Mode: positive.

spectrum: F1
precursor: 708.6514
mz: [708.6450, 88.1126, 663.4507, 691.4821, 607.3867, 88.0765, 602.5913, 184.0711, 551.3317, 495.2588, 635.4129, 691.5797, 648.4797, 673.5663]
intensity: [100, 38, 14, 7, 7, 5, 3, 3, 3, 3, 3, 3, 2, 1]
Small ions: 88.1126 C5H14N+, 88.0765 C4H10NO+. Retention 8.1 min.

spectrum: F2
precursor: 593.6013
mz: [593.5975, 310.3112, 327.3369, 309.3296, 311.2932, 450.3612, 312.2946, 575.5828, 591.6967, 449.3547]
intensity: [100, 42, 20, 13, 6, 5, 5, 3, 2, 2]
Fragments: 327.3369 C20H43N2O+, 310.3112 C20H40NO+. [M+H]+ of C38H76N2O2; probably CCCCCCCCCCCCCCCCCC(=O)NCCNC(=O)CCCCCCCCCCCCCCCCC or a near isomer. Class: Fatty Acyls. Estimated probability 0.72. Retention 8.2 min.
Candidates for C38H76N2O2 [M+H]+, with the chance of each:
- CCCCCCCCCCCCCCCCCC(=O)NCCNC(=O)CCCCCCCCCCCCCCCCC (72%)
- something else (28%)

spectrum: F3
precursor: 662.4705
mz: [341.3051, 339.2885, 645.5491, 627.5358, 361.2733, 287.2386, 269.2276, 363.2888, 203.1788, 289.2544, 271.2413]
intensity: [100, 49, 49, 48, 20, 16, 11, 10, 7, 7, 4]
Best ion formula, uncertain: C31H68NO13+. This spectrum alone may not be enough to confirm it. Estimated probability 0.57. Retention 8.2 min.

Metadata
Run type: pooled QC
Method: positive mode QTOF
Study: Metabolomics Workbench ST000680 - GNPS - Functional genomics study on Non Alcoholic fatty liver disease (NAFLD) - part III
Tags: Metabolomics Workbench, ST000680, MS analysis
